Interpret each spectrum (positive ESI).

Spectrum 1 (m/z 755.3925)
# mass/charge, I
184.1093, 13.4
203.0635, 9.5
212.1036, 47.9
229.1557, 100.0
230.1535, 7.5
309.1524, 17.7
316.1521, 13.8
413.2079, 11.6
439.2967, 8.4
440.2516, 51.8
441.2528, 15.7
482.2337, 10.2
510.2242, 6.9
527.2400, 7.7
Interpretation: C33H55N8O12+; most likely C33H54N8O12 as [M+H]+. No structure assigned. Estimated probability 0.85. Eluted at 2.6 min.
Peak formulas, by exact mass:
230.1535: C15H20NO+
229.1557: C11H21N2O3+
212.1036: C9H14N3O3+

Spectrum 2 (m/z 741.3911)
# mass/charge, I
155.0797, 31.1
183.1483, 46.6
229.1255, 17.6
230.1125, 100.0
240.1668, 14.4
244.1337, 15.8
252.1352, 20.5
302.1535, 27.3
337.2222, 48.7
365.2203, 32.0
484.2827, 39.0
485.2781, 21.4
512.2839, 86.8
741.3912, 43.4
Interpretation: C36H53N8O9+; most likely C36H52N8O9 as [M+H]+. No structure assigned. Estimated probability 0.75. Eluted at 2.6 min.
Peak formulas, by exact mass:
741.3912: C36H53N8O9+ (precursor)
252.1352: C12H18N3O3+
240.1668: C7H22N5O4+
183.1483: C10H19N2O+
Structure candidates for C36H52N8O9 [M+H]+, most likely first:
CCC(C)C(NC(=O)C1CCCN1C(=O)CNC(=O)C1CCCN1C(=O)C(N)Cc1ccccc1)C(=O)N1CCCC1C(=O)NC(CC(N)=O)C(=O)O (38%)
something else (62%)

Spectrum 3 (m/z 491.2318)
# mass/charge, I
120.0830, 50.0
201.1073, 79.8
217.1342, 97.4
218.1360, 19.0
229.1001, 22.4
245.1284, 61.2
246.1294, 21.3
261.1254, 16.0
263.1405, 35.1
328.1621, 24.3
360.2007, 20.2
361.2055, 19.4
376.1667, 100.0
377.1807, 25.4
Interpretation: Ion formula probably C24H35N4O5S+. Estimated probability 0.58. Eluted at 2.7 min.
Peak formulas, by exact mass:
360.2007: C21H30NO2S+ (loss of C3H5N3O3)
328.1621: C18H22N3O3+ (loss of C6H13NO2S)
245.1284: C14H17N2O2+
217.1342: C13H17N2O+
201.1073: C9H17N2OS+
120.0830: C5H14NS+

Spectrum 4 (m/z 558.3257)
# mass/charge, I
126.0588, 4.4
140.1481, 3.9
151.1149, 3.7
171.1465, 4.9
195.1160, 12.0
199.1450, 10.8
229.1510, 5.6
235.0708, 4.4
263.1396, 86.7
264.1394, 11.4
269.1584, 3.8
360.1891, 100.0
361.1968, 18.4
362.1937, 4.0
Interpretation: Likely CC(C)C(N)C(=O)NC(C(=O)N1CCCC1C(=O)N1CCCC1C(=O)NC(Cc1ccccc1)C(=O)O)C(C)C or a close isomer (C29H43N5O6, [M+H]+). Class: Polypeptides. Estimated probability 0.75. Eluted at 2.8 min.
Peak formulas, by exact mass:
264.1394: C18H18NO+
263.1396: C14H19N2O3+
235.0708: C11H11N2O4+
199.1450: C10H19N2O2+
195.1160: C15H15+
Structure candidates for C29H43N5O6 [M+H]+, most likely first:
CC(C)C(N)C(=O)NC(C(=O)N1CCCC1C(=O)N1CCCC1C(=O)NC(Cc1ccccc1)C(=O)O)C(C)C (75%)
something else (25%)

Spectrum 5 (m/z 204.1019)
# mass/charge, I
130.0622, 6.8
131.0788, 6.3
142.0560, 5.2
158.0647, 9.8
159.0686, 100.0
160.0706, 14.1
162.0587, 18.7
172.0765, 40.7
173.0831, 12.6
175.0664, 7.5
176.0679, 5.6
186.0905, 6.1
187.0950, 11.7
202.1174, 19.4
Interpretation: C12H14NO2+; most likely C12H13NO2 as [M+H]+. No structure assigned. This scan alone may not settle the call. Estimated probability 0.75. Eluted at 2.8 min.
Peak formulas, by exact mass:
186.0905: C12H12NO+ (loss of H2O)
172.0765: C11H10NO+ (loss of CH4O)

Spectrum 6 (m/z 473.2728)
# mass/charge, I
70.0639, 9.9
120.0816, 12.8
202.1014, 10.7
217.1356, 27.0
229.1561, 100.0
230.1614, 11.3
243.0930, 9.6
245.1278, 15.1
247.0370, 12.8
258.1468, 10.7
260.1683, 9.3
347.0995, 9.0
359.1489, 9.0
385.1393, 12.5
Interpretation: Ion formula probably C25H37N4O5+. This scan alone may not settle the call. Estimated probability 0.71. Eluted at 2.8 min.
Peak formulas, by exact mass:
245.1278: C14H17N2O2+
243.0930: C17H11N2+
217.1356: C13H17N2O+
120.0816: C8H10N+
70.0639: C4H8N+
Structure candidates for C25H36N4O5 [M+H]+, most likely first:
CCC(C)C(NC(=O)C1CCCN1C(=O)C(Cc1ccccc1)NC(=O)C1CCCN1)C(=O)O (in silico) (12%)
something else (88%)

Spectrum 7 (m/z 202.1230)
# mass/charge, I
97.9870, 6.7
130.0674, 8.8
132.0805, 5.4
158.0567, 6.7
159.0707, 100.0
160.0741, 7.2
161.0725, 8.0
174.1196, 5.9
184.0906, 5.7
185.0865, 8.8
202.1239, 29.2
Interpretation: Ion formula probably C13H16NO+. This scan alone may not settle the call. Much of the strong signal is not assigned to this ion. Eluted at 2.9 min.

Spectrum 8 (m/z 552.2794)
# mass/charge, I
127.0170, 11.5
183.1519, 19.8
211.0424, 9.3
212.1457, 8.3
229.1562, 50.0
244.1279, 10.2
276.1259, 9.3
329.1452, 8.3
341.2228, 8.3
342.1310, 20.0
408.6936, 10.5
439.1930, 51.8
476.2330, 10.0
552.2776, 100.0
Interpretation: [M+Na]+ of C27H39N5O6; a weak lead is CCC(C)C(NC(=O)C1CCCN1C(=O)CNC(=O)C1CCCN1C(=O)C(N)Cc1ccccc1)C(=O)O or something close to it. Another ion of the same compound would help confirm this. Estimated probability 0.50. Eluted at 2.9 min.
Peak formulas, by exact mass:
552.2776: C27H39N5NaO6+ (precursor)
211.0424: C5H8N4NaO4+

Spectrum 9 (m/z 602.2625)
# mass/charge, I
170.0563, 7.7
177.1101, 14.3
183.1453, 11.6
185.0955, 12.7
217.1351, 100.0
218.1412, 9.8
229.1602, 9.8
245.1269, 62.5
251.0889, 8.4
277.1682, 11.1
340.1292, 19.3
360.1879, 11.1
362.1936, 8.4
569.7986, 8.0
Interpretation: C29H40N5O7S+; most likely C29H39N5O7S as [M+H]+. No structure assigned. This scan alone may not settle the call. Estimated probability 0.85. Eluted at 3.0 min.
Peak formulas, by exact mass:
185.0955: C13H13O+
170.0563: C6H8N3O3+
Structure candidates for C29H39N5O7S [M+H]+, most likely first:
CSCCC(NC(=O)C1CCC(=O)N1)C(=O)N1CCCC1C(=O)NC(Cc1ccccc1)C(=O)N1CCCC1C(=O)O (in silico) (18%)
something else (82%)

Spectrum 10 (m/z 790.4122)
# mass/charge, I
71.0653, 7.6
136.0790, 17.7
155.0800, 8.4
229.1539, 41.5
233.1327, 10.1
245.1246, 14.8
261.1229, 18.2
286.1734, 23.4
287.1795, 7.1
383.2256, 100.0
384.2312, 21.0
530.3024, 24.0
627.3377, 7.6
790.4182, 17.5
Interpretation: [M+H]+ of C41H55N7O9; a weak lead is CCC(C)C(NC(=O)C1CCCN1C(=O)CNC(=O)C1CCCN1C(=O)C(Cc1ccccc1)NC(=O)C1CCCN1C(=O)C(N)Cc1ccc(O)cc1)C(=O)O or something close to it. Estimated probability 0.59. Eluted at 3.0 min.
Peak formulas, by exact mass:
790.4182: C41H56N7O9+ (precursor)
261.1229: C14H17N2O3+
245.1246: C9H17N4O4+
233.1327: C18H17+
229.1539: C11H21N2O3+
Structure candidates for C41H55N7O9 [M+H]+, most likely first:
CCC(C)C(NC(=O)C1CCCN1C(=O)CNC(=O)C1CCCN1C(=O)C(Cc1ccccc1)NC(=O)C1CCCN1C(=O)C(N)Cc1ccc(O)cc1)C(=O)O (59%)
CC(C)CC(NC(=O)C1CCCN1C(=O)CNC(=O)C1CCCN1C(=O)C(Cc1ccccc1)NC(=O)C1CCCN1C(=O)C(N)Cc1ccc(O)cc1)C(=O)O (in silico) (3%)
something else (38%)

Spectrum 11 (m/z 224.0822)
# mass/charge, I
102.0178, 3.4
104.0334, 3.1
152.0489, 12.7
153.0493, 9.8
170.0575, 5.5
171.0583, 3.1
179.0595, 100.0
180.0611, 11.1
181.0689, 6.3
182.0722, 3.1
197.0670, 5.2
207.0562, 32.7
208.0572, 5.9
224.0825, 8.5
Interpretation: Tentatively phenazine-1-carboxamide, NC(=O)c1cccc2nc3ccccc3nc12 (C13H9N3O, [M+H]+). This scan alone may not settle the call. Estimated probability 0.59. Eluted at 3.1 min.
Peak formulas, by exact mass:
224.0825: C13H10N3O+ (precursor)
207.0562: C13H7N2O+ (loss of NH3)
179.0595: C12H7N2+ (loss of CH3NO)
152.0489: C11H6N+ (loss of C2H4N2O)
Structure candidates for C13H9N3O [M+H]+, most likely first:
phenazine-1-carboxamide, NC(=O)c1cccc2nc3ccccc3nc12 (59%)
something else (41%)

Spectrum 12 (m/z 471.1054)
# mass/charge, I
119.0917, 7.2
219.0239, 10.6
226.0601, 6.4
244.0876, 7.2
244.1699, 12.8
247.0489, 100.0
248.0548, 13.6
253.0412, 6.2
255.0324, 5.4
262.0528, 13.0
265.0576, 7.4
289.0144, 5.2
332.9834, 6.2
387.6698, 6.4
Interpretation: Ion formula probably C26H16N4NaO4+. This scan alone may not settle the call. Estimated probability 0.88. Eluted at 3.4 min.
Peak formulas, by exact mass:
244.0876: C16H10N3+

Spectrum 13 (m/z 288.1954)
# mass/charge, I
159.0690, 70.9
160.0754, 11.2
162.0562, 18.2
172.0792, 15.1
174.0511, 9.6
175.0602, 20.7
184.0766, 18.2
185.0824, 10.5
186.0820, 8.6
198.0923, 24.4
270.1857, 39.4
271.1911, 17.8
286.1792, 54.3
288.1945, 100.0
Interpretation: Ion formula probably C18H26NO2+. This scan alone may not settle the call. Estimated probability 0.77. Eluted at 3.9 min.
Peak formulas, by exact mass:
288.1945: C18H26NO2+ (precursor)
270.1857: C18H24NO+ (loss of H2O)
162.0562: C9H8NO2+ (loss of C9H18)
160.0754: C10H10NO+ (loss of C8H16O)

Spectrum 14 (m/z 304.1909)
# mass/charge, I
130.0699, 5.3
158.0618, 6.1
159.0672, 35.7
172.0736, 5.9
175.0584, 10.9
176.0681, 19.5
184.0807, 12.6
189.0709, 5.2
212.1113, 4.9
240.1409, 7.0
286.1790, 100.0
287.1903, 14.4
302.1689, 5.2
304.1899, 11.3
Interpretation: Ion formula probably C18H26NO3+. Estimated probability 0.61. Eluted at 4.0 min.
Peak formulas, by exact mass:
304.1899: C18H26NO3+ (precursor)
286.1790: C18H24NO2+ (loss of H2O)
240.1409: C16H18NO+ (loss of C2H8O2)
172.0736: C11H10NO+ (loss of C7H16O2)
158.0618: C10H8NO+ (loss of C8H18O2)

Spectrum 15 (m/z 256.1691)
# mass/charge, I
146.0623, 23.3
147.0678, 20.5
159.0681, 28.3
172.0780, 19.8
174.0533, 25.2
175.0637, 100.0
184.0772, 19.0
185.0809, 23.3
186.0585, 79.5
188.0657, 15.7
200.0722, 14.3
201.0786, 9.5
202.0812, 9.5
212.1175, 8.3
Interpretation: Ion formula probably C17H22NO+. This scan alone may not settle the call. Much of the strong signal is not assigned to this ion. Eluted at 4.2 min.

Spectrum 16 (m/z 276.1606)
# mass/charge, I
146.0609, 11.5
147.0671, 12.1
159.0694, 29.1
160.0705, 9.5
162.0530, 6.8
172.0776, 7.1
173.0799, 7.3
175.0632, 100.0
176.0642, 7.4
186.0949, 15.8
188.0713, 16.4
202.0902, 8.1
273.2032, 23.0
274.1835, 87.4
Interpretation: C16H22NO3+; most likely C16H21NO3 as [M+H]+. No structure assigned. Class: Quinolines and derivatives. Estimated probability 0.88. Eluted at 4.3 min.
Peak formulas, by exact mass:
188.0713: C11H10NO2+ (loss of C5H12O)
172.0776: C11H10NO+ (loss of C5H12O2)
162.0530: C9H8NO2+ (loss of C7H14O)
146.0609: C9H8NO+ (loss of C7H14O2)
Structure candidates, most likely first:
2-heptyl-1,3-dihydroxyquinolin-4-one, CCCCCCCc1c(O)c(=O)c2ccccc2n1O as [M+H]+ (14%)
1-hydroxy-2-(7-hydroxyheptyl)quinolin-1-ium-4-ol, OCCCCCCCc1cc(O)c2ccccc2[n+]1O as [M+H]+ (11%)
3-hydroxy-2-(7-hydroxyheptyl)-1H-quinolin-4-one, OCCCCCCCc1nc2ccccc2c(O)c1O as [M+H]+ (in silico) (11%)
something else (64%)

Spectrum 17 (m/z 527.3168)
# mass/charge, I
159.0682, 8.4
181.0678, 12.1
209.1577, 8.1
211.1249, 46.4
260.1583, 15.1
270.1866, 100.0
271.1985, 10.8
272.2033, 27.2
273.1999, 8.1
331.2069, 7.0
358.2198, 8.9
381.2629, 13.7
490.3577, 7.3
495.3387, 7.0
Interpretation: Ion formula probably C26H48NaO9+. This scan alone may not settle the call. Much of the strong signal is not assigned to this ion. Eluted at 4.4 min.

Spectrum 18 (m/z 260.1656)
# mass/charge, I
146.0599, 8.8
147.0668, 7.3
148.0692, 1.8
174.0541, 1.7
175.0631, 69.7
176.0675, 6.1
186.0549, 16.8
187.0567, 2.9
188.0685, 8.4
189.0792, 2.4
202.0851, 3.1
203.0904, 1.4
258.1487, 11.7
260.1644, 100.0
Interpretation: C16H22NO2+; most likely C16H21NO2 as [M+H]+. No structure assigned. Estimated probability 0.78. Eluted at 4.4 min.
Peak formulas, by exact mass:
260.1644: C16H22NO2+ (precursor)
202.0851: C12H12NO2+ (loss of C4H10)
188.0685: C11H10NO2+ (loss of C5H12)
146.0599: C9H8NO+ (loss of C7H14O)
Structure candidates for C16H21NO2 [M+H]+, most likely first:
2-heptyl-3-hydroxy-4(1H)-Quinolone, CCCCCCCc1nc2ccccc2c(O)c1O (39%)
something else (61%)

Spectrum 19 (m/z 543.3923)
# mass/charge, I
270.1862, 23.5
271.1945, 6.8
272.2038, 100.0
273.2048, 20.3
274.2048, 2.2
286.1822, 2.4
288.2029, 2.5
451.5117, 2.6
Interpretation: Ion formula probably C36H51N2O2+. Estimated probability 0.77. Eluted at 4.6 min.
Peak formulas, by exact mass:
272.2038: C18H26NO+
270.1862: C18H24NO+

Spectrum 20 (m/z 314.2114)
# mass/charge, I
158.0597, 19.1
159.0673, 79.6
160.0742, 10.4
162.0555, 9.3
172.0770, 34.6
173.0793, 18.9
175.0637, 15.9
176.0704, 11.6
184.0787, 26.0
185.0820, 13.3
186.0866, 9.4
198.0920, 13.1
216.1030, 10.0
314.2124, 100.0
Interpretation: C20H28NO2+; most likely C20H27NO2 as [M+H]+. No structure assigned. Class: Quinolines and derivatives. Estimated probability 0.90. Eluted at 4.6 min.
Peak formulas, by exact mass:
314.2124: C20H28NO2+ (precursor)
216.1030: C13H14NO2+ (loss of C7H14)
198.0920: C13H12NO+ (loss of C7H16O)
176.0704: C10H10NO2+ (loss of C10H18)
172.0770: C11H10NO+ (loss of C9H18O)
162.0555: C9H8NO2+ (loss of C11H20)
160.0742: C10H10NO+ (loss of C10H18O)
158.0597: C10H8NO+ (loss of C10H20O)
Structure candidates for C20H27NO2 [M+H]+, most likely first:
2-((Z)-undec-4'-enyl)-4-hydroxyquinoline N-oxide, CCCCCCC=CCCCc1cc(O)c2ccccc2[n+]1[O-] (30%)
something else (70%)

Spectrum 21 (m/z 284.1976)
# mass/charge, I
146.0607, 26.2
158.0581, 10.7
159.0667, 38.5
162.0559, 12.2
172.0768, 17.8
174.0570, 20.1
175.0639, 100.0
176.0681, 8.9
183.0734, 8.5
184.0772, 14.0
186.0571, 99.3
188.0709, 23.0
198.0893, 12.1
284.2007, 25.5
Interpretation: Likely calcium adduct ion: CaC13H30N3O+. Estimated probability 0.91. Eluted at 4.7 min.

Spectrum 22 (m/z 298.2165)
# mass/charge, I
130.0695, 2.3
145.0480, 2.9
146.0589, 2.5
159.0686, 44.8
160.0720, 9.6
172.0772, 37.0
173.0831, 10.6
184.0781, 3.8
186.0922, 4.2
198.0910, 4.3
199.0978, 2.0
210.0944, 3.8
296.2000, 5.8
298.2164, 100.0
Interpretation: [M+H]+ of C20H27NO; a weak lead is CCCCCCCCC=CCc1cc(=O)c2ccccc2[nH]1 or something close to it. Class: Quinolines and derivatives. Estimated probability 0.51. Eluted at 4.7 min.
Peak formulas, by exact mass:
298.2164: C20H28NO+ (precursor)
198.0910: C13H12NO+ (loss of C7H16)
186.0922: C12H12NO+ (loss of C8H16)
172.0772: C11H10NO+ (loss of C9H18)
146.0589: C9H8NO+ (loss of C11H20)
Structure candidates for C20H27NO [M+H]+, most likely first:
CCCCCCCCC=CCc1cc(=O)c2ccccc2[nH]1 (51%)
2-[(E)-dec-1-enyl]-1-methylquinolin-4-one, CCCCCCCCC=Cc1cc(=O)c2ccccc2n1C (6%)
2-octyl-1-prop-1-enylquinolin-4-one, CC=Cn1c(CCCCCCCC)cc(=O)c2ccccc21 (4%)
something else (39%)

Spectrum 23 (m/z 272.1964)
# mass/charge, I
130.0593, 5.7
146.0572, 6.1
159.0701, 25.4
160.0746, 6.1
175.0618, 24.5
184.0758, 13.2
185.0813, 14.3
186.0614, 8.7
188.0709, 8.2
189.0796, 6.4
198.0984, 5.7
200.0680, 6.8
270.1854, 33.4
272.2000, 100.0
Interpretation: Likely magnesium adduct ion: MgC13H27N3Na+. This scan alone may not settle the call. Estimated probability 0.60. Eluted at 4.8 min.

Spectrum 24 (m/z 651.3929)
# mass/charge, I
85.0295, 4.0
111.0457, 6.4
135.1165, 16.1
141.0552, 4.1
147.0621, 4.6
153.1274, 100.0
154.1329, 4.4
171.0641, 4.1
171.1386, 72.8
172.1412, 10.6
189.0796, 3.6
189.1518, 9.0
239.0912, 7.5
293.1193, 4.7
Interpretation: [M+H]+ of C32H58O13; a weak lead is Rha-Rha-C10-C10, CCCCCCCC(CC(=O)O)OC(=O)CC(CCCCCCC)OC1OC(C)C(O)C(O)C1OC1OC(C)C(O)C(O)C1O or something close to it. Class: Fatty Acyls. Estimated probability 0.61. Eluted at 4.9 min.
Peak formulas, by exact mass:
293.1193: C19H17O3+
239.0912: C12H15O5+
171.1386: C10H19O2+
171.0641: C8H11O4+
153.1274: C10H17O+
141.0552: C7H9O3+
135.1165: C10H15+
111.0457: C6H7O2+
85.0295: C4H5O2+
Structure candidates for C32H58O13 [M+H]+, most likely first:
Rha-Rha-C10-C10, CCCCCCCC(CC(=O)O)OC(=O)CC(CCCCCCC)OC1OC(C)C(O)C(O)C1OC1OC(C)C(O)C(O)C1O (61%)
CCCCCCCC(CC(=O)O)OC(=O)CC(CCCCCCC)OC1OC(C)C(O)C(OC2OC(C)C(O)C(O)C2O)C1O (12%)
something else (27%)

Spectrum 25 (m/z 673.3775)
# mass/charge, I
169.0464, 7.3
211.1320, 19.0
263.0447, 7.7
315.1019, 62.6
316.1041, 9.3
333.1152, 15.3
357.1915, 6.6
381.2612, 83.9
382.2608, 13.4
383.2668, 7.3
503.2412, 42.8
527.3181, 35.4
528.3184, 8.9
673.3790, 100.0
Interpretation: [M+Na]+ of C32H58O13; a weak lead is Rha-Rha-C10-C10, CCCCCCCC(CC(=O)O)OC(=O)CC(CCCCCCC)OC1OC(C)C(O)C(O)C1OC1OC(C)C(O)C(O)C1O or something close to it. Class: Fatty Acyls. Estimated probability 0.65. Eluted at 4.9 min.
Peak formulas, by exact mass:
673.3790: C32H58NaO13+ (precursor)
527.3181: C26H48NaO9+ (loss of C6H10O4)
503.2412: C22H40NaO11+ (loss of C10H18O2)
169.0464: C6H10NaO4+
Structure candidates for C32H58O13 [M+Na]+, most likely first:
Rha-Rha-C10-C10, CCCCCCCC(CC(=O)O)OC(=O)CC(CCCCCCC)OC1OC(C)C(O)C(O)C1OC1OC(C)C(O)C(O)C1O (65%)
CCCCCCCC(CC(=O)O)OC(=O)CC(CCCCCCC)OC1OC(C)C(O)C(OC2OC(C)C(O)C(O)C2O)C1O (6%)
CCCCCCCC(CC(=O)O)OC(=O)CC(CCCCCCC)OC1(OC2OC(C)C(O)C(O)C2O)COC(C)C(O)C1O (5%)
CCCCCC(C)C(CC(=O)O)OC(=O)CC(OC1OC(C)C(O)C(O)C1OC1OC(C)C(O)C(O)C1O)C(C)CCCCC (4%)
something else (20%)

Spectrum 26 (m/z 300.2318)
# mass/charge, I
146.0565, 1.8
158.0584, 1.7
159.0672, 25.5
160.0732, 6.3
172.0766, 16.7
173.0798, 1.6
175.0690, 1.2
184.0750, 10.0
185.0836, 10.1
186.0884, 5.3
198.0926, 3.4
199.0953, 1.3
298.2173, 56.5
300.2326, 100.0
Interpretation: Composition C20H30NO+; not identified further. Eluted at 5.1 min.

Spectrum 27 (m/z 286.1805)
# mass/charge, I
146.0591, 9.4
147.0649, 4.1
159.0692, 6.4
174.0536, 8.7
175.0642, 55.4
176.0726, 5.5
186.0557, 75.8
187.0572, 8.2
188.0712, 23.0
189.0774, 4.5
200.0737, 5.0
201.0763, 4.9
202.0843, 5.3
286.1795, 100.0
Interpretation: Likely calcium adduct ion: CaC15H29NNa+. Estimated probability 0.79. Eluted at 5.1 min.

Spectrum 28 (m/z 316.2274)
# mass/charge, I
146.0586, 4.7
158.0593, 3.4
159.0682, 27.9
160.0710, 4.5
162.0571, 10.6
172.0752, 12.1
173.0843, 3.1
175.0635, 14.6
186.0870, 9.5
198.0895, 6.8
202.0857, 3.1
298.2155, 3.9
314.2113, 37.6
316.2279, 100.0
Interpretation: C20H30NO2+; most likely C20H29NO2 as [M+H]+. No structure assigned. Eluted at 5.2 min.

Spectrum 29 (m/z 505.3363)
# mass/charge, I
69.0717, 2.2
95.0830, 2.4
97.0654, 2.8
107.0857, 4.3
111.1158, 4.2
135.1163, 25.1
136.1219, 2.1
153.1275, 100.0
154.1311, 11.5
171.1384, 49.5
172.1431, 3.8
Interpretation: Likely Rha-C10-C10, CCCCCCCC(CC(=O)O)OC(=O)CC(CCCCCCC)OC1OC(C)C(O)C(O)C1O or a close isomer (C26H48O9, [M+H]+). Class: Fatty Acyls. Estimated probability 0.79. Eluted at 5.3 min.
Peak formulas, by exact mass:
171.1384: C10H19O2+
153.1275: C10H17O+
135.1163: C10H15+
111.1158: C8H15+
107.0857: C8H11+
Structure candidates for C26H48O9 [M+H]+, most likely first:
Rha-C10-C10, CCCCCCCC(CC(=O)O)OC(=O)CC(CCCCCCC)OC1OC(C)C(O)C(O)C1O (79%)
something else (21%)

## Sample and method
Source: Pseudomonas aeruginosa
Acquired on: microTOF LC
Strain: PA14
Extract: ethyl acetate/methanol
Genotype: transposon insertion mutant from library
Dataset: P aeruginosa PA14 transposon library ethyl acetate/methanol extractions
